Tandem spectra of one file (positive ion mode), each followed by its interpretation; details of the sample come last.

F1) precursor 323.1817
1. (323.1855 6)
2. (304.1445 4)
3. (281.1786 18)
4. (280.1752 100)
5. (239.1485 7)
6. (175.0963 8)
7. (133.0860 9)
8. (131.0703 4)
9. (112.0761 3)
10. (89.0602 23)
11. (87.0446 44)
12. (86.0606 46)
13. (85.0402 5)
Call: By mass alone: 89.0602 C4H9O2+, 87.0446 C4H7O2+, 86.0606 C4H8NO+, 85.0402 C3H5N2O+. Possible markers: 89.0602 (polyethylene glycol unit). Formula candidates: C13H27N2O7+ (score 0.30, explains 77%). RT = 78 s

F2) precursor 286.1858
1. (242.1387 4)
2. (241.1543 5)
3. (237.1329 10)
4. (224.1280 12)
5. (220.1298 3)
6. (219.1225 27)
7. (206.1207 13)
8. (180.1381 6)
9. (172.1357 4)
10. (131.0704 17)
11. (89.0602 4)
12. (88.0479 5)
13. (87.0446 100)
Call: By mass alone: 87.0446 C4H7O2+. RT = 82 s

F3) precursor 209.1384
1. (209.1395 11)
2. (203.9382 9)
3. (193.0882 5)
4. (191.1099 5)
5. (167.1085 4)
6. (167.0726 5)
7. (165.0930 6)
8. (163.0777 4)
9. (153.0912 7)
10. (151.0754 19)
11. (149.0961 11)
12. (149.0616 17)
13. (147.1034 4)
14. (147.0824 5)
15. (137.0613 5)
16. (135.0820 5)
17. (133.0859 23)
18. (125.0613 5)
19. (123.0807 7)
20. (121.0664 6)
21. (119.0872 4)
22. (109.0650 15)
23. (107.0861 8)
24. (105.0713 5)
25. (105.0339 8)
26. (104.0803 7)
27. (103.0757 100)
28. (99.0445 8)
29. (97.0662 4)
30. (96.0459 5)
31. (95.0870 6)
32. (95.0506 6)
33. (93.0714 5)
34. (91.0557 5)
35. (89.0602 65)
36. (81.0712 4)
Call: Tentatively COCCOCCOCCOCCO (C9H20O5, [M+H]+). Confidence 0.54. RT = 84 s.
Ranked candidates for C9H20O5 [M+H]+: COCCOCCOCCOCCO 0.54 | other 0.46
Peak formulas, by exact mass: 89.0602 C4H9O2+ | 99.0445 C5H7O2+ | 103.0757 C5H11O2+ | 107.0861 C8H11+ | 109.0650 C7H9O+ | 123.0807 C8H11O+ loss of CH10O4 | 209.1395 C9H21O5+ precursor

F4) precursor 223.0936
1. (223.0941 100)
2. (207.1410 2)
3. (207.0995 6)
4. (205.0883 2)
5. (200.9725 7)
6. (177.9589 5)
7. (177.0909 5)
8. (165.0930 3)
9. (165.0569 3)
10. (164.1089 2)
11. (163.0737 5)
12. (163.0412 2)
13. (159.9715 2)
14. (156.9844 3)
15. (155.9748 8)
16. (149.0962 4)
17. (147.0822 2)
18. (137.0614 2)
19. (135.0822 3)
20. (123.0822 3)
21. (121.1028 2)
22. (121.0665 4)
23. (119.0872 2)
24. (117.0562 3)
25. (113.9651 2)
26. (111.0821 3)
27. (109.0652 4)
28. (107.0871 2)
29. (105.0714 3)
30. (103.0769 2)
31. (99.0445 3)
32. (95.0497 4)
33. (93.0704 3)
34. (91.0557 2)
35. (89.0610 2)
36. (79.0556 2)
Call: C10H16NaO4+; most likely C10H16O4 as [M+Na]+. No structure assigned. RT = 87 s

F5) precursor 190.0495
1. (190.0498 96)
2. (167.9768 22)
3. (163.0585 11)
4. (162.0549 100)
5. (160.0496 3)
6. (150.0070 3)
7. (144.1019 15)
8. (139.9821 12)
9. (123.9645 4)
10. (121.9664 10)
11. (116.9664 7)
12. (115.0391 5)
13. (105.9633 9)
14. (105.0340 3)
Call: [M+H]+ of C10H7NO3, probably Kynurenic acid, O=C(O)c1cc(=O)c2ccccc2[nH]1. Likely class: Quinolines and derivatives. Confidence 0.74. RT = 91 s.
Ranked candidates for C10H7NO3 [M+H]+: Kynurenic acid, O=C(O)c1cc(=O)c2ccccc2[nH]1 0.74 | other 0.26
Peak formulas, by exact mass: 162.0549 C9H8NO2+ loss of CO | 190.0498 C10H8NO3+ precursor

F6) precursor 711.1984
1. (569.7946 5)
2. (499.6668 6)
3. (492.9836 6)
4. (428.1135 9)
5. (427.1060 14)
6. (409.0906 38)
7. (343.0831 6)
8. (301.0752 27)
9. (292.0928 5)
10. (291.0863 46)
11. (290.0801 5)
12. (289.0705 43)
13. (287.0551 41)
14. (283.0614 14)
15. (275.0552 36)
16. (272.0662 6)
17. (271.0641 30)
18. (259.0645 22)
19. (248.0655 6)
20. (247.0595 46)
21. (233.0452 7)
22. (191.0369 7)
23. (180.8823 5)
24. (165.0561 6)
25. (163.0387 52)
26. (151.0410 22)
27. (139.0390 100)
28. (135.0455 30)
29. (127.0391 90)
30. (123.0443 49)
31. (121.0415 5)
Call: By mass alone: 127.0391 C6H7O3+, 123.0443 C7H7O2+. RT = 93 s

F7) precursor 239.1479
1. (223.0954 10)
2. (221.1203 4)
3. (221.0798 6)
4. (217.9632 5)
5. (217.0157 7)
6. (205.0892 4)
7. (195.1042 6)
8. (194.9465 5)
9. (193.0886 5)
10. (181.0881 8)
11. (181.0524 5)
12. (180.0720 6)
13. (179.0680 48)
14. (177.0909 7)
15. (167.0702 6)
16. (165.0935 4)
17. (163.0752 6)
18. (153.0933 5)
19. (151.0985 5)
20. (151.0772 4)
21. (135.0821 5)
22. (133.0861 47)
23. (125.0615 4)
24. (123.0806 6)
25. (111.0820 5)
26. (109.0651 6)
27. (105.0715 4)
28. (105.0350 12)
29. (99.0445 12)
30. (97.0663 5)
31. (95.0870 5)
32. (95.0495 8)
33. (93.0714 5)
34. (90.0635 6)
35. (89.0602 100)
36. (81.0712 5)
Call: Tentatively pentaethylene glycol, OCCOCCOCCOCCOCCO or a related isomer (C10H22O6, [M+H]+). A better scan would help confirm this. Confidence 0.52. RT = 94 s.
Ranked candidates for C10H22O6 [M+H]+: pentaethylene glycol, OCCOCCOCCOCCOCCO 0.37 | other 0.63
Peak formulas, by exact mass: 89.0602 C4H9O2+ | 95.0495 C6H7O+ | 99.0445 C5H7O2+ | 109.0651 C7H9O+ | 123.0806 C8H11O+

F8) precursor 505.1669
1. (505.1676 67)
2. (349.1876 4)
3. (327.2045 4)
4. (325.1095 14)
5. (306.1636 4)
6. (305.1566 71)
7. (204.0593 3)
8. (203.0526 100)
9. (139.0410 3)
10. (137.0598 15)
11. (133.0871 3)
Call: Tentatively Hovetrichoside A, COc1cc(C(CO)C(OC2OC(CO)C(O)C(O)C2O)c2ccc(O)c(OC)c2)ccc1O or a related isomer (C23H30O11, [M+Na]+). Likely class: Stilbenes. Confidence 0.58. RT = 95 s.
Ranked candidates for C23H30O11 [M+Na]+: Hovetrichoside A, COc1cc(C(CO)C(OC2OC(CO)C(O)C(O)C2O)c2ccc(O)c(OC)c2)ccc1O 0.58 | other 0.42
Peak formulas, by exact mass: 137.0598 C8H9O2+ | 203.0526 C6H12NaO6+ | 325.1095 C10H22NaO10+ | 505.1676 C23H30NaO11+ precursor

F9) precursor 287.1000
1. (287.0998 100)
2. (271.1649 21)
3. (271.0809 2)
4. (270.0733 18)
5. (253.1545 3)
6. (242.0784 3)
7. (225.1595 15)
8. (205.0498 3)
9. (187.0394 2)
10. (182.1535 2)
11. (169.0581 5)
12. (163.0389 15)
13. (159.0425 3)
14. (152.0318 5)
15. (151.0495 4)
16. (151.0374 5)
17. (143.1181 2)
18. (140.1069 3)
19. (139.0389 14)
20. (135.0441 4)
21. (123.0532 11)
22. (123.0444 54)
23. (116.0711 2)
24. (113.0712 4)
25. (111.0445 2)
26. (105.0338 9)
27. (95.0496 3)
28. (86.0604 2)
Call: Tentatively Phenylacetylglutamine, NC(=O)CCC(NC(=O)Cc1ccccc1)C(=O)O or a related isomer (C13H16N2O4, [M+Na]+). Likely class: Carboxylic acids and derivatives. Confidence 0.69. RT = 99 s.
Ranked candidates for C13H16N2O4 [M+Na]+: Phenylacetylglutamine, NC(=O)CCC(NC(=O)Cc1ccccc1)C(=O)O 0.26 | other 0.74
Peak formulas, by exact mass: 86.0604 C4H8NO+ | 95.0496 C6H7O+ | 105.0338 C7H5O+ | 113.0712 C5H9N2O+ | 123.0444 C7H7O2+ | 123.0532 C4H8N2NaO+ | 135.0441 C8H7O2+ | 139.0389 C7H7O3+ | 140.1069 C8H14NO+ | 151.0374 C6H8NaO3+ | 151.0495 C7H7N2O2+ | 152.0318 C5H7NNaO3+ | 159.0425 C8H8NaO2+ | 163.0389 C9H7O3+ | 169.0581 C5H10N2NaO3+ | 205.0498 C11H9O4+ loss of C2H7N2Na | 242.0784 C12H13NNaO3+ loss of CH3NO | 270.0733 C13H13NNaO4+ loss of NH3 | 287.0998 C13H16N2NaO4+ precursor

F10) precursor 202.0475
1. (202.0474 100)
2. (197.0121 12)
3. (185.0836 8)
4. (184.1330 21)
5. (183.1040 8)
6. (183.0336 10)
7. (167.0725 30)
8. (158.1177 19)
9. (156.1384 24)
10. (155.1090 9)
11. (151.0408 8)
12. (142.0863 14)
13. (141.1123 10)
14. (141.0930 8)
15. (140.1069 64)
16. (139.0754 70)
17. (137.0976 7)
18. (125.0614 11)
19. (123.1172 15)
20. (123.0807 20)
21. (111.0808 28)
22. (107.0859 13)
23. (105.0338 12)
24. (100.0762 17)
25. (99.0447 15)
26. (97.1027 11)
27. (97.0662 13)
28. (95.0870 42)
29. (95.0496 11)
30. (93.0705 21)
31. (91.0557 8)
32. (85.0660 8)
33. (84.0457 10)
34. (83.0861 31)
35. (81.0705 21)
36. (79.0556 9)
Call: Composition C9H9NNaO3+; not identified further. This ion alone may not settle the call. Some main peaks are unassigned, so the spectrum may be mixed. RT = 100 s

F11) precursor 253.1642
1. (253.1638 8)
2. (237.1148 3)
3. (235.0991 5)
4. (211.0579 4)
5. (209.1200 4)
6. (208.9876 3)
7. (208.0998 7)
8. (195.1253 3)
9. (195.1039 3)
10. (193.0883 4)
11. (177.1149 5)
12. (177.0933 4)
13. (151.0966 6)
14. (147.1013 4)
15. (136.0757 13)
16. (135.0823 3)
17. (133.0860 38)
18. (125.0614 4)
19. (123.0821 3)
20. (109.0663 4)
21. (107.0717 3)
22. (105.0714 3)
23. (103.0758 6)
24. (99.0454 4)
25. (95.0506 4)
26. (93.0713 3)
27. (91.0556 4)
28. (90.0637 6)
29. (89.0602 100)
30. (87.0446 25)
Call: Ion formula probably C11H25O6+. This spectrum alone may not be enough to confirm it. Confidence 0.60. RT = 101 s.
Peak formulas, by exact mass: 87.0446 C4H7O2+ | 89.0602 C4H9O2+ | 103.0758 C5H11O2+ | 147.1013 C7H15O3+ | 151.0966 C6H15O4+ | 253.1638 C11H25O6+ precursor

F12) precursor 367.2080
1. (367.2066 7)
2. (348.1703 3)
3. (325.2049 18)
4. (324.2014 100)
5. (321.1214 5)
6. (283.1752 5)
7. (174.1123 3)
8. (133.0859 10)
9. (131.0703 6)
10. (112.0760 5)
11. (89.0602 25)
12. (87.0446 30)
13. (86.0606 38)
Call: By mass alone: 89.0602 C4H9O2+, 87.0446 C4H7O2+, 86.0606 C4H8NO+. Possible markers: 89.0602 (polyethylene glycol unit). Formula candidates: C15H31N2O8+ (score 0.11, explains 83%). RT = 102 s

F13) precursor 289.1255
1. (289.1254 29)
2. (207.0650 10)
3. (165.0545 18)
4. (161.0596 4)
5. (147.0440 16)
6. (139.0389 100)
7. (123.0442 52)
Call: Formula candidates: C11H22NaO7+ (score 0.54, explains 85%). If right, neutral C11H22O7, [M+Na]+. Assuming C11H22NaO7+: fragments: 165.0545 C9H9O3+, 161.0596 C10H9O2+, 147.0440 C9H7O2+, 139.0389 C7H7O3+, 123.0442 C7H7O2+. RT = 104 s

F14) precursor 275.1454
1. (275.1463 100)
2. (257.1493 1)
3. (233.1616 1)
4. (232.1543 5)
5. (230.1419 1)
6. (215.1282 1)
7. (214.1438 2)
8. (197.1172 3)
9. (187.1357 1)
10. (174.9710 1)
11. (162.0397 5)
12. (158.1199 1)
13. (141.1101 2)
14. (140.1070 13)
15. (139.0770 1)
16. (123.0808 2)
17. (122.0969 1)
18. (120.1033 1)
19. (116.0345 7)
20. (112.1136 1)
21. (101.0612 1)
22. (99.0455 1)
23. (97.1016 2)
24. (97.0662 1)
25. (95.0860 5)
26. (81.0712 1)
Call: By mass alone: 123.0808 C8H11O+, 97.1016 C7H13+, 95.0860 C7H11+. RT = 107 s

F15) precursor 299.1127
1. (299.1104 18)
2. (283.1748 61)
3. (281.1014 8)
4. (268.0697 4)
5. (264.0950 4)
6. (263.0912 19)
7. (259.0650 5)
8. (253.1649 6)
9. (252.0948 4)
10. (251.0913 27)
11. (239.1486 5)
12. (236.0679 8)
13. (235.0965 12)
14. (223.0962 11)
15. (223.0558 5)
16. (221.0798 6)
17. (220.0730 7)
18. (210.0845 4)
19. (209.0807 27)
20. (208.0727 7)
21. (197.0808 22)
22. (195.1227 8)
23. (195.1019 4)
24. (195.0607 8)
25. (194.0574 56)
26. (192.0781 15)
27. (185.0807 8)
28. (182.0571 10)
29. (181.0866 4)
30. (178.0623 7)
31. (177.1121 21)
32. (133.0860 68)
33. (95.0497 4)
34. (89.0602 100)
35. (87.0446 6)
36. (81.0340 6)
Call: C14H19O7+; most likely C14H18O7 as [M+H]+. No structure assigned. Confidence 0.81. RT = 108 s.
Peak formulas, by exact mass: 81.0340 C5H5O+ | 87.0446 C4H7O2+ | 89.0602 C4H9O2+ | 95.0497 C6H7O+ | 181.0866 C10H13O3+ | 185.0807 C9H13O4+ | 192.0781 C11H12O3+• | 194.0574 C10H10O4+• | 197.0808 C10H13O4+ | 209.0807 C11H13O4+ loss of C3H6O3 | 223.0962 C12H15O4+ loss of C2H4O3 | 235.0965 C13H15O4+ loss of CH2O2 + H2O | 251.0913 C13H15O5+ loss of CH4O2 | 263.0912 C14H15O5+ loss of 2 H2O | 281.1014 C14H17O6+ loss of H2O | 299.1104 C14H19O7+ precursor

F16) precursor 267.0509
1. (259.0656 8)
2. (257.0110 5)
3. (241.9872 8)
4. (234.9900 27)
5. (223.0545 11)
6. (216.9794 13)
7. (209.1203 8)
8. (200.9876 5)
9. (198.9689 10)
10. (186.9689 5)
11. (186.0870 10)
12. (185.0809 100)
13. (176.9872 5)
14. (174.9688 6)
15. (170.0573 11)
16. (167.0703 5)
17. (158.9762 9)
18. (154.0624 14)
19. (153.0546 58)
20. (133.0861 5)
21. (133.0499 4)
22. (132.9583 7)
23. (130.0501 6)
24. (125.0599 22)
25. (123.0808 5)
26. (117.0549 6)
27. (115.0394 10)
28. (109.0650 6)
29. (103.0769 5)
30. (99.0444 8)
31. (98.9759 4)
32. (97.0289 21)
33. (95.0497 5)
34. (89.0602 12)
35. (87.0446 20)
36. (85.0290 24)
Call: By mass alone: 130.0501 C5H8NO3+, 125.0599 C7H9O2+, 115.0394 C5H7O3+, 109.0650 C7H9O+, 99.0444 C5H7O2+, 97.0289 C5H5O2+, 87.0446 C4H7O2+, 85.0290 C4H5O2+. RT = 111 s

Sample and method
Species: Homo sapiens
MS platform: Q Exactive
Preparation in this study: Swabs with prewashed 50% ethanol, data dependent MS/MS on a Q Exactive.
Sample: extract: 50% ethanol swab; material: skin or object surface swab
Study: MS Group 4 Person 4.1 through 4.4
